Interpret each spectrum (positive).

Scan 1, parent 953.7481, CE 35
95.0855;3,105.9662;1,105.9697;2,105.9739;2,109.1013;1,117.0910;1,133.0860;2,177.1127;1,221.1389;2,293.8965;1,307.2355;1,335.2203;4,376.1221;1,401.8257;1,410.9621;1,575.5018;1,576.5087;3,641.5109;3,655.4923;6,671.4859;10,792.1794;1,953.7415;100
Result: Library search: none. No confident formula. By mass alone: 117.0910 C6H13O2+, 109.1013 C8H13+, 95.0855 C7H11+. Retention time: 475 s.

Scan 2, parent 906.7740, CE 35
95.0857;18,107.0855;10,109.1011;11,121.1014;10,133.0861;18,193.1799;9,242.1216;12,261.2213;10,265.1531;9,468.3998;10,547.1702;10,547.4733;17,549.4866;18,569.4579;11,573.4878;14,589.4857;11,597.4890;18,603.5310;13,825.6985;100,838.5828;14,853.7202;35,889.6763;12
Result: Best ion formula, uncertain: C55H104NO8+. Retention time: 475 s.
Annotated peaks: 825.6985 C53H93O6+ loss of C2H11NO2; 573.4878 C37H65O4+; 549.4866 C35H65O4+; 547.4733 C35H63O4+; 261.2213 C18H29O+; 121.1014 C9H13+; 109.1011 C8H13+; 107.0855 C8H11+; 95.0857 C7H11+

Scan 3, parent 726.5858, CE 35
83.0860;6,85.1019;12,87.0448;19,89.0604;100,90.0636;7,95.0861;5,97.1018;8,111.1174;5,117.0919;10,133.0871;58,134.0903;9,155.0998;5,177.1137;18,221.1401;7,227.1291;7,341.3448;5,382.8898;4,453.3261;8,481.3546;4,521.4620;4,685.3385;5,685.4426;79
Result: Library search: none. No confident formula. By mass alone: 97.1018 C7H13+, 95.0861 C7H11+, 89.0604 C4H9O2+, 87.0448 C4H7O2+, 85.1019 C6H13+, 83.0860 C6H11+. The spectrum may be mixed. Retention time: 475 s.

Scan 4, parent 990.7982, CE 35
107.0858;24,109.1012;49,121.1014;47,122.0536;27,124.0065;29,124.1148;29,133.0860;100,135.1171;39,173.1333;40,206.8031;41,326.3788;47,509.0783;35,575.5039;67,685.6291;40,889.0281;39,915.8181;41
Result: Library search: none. No confident formula. By mass alone: 173.1333 C13H17+, 135.1171 C10H15+, 121.1014 C9H13+, 109.1012 C8H13+, 107.0858 C8H11+. Retention time: 477 s.

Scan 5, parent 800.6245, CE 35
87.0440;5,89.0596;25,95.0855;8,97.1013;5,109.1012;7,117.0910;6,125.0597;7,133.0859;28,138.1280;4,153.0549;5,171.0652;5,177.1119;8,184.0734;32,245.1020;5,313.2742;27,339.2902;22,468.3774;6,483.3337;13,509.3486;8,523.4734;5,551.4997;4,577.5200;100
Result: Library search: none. No confident formula. By mass alone: 153.0549 C8H9O3+, 125.0597 C7H9O2+, 117.0910 C6H13O2+, 109.1012 C8H13+, 97.1013 C7H13+, 95.0855 C7H11+, 89.0596 C4H9O2+, 87.0440 C4H7O2+. Retention time: 477 s.

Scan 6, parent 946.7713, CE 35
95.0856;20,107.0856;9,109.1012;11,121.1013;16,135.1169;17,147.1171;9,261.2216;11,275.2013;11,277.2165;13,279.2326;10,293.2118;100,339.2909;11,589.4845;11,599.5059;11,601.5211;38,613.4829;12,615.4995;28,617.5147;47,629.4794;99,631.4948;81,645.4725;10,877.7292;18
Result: Best ion formula, uncertain: C57H104NO9+. Retention time: 477 s.
Annotated peaks: 645.4725 C39H65O7+; 631.4948 C39H67O6+; 629.4794 C39H65O6+; 617.5147 C39H69O5+; 615.4995 C39H67O5+; 613.4829 C39H65O5+; 601.5211 C39H69O4+; 599.5059 C39H67O4+; 589.4845 C37H65O5+; 339.2909 C21H39O3+; 293.2118 C18H29O3+; 279.2326 C18H31O2+; 277.2165 C18H29O2+; 275.2013 C18H27O2+; 261.2216 C18H29O+; 147.1171 C11H15+; 135.1169 C10H15+; 121.1013 C9H13+; 109.1012 C8H13+; 107.0856 C8H11+; 95.0856 C7H11+

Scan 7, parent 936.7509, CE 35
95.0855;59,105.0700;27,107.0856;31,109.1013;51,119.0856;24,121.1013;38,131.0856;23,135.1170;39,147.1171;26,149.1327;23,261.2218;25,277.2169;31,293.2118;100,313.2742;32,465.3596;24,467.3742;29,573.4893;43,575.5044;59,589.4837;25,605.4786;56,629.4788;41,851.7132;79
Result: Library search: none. No confident formula. By mass alone: 149.1327 C11H17+, 147.1171 C11H15+, 135.1170 C10H15+, 131.0856 C10H11+, 121.1013 C9H13+, 119.0856 C9H11+, 109.1013 C8H13+, 107.0856 C8H11+, 105.0700 C8H9+, 95.0855 C7H11+. Retention time: 477 s.

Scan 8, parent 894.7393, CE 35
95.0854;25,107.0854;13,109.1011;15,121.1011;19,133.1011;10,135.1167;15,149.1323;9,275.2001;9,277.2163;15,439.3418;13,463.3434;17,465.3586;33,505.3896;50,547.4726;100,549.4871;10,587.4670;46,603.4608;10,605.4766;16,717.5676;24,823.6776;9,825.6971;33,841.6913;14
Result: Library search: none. No confident formula. By mass alone: 149.1323 C11H17+, 135.1167 C10H15+, 121.1011 C9H13+, 109.1011 C8H13+, 107.0854 C8H11+, 95.0854 C7H11+. Retention time: 478 s.

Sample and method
Species: Homo sapiens
Instrument: Obitrap ID-X Tribrid
Decomposition stage: Fresh
Material: tibial bone
Clinical group: deceased body donor
Time: 2-10 days (fresh, pre-placement)
Method: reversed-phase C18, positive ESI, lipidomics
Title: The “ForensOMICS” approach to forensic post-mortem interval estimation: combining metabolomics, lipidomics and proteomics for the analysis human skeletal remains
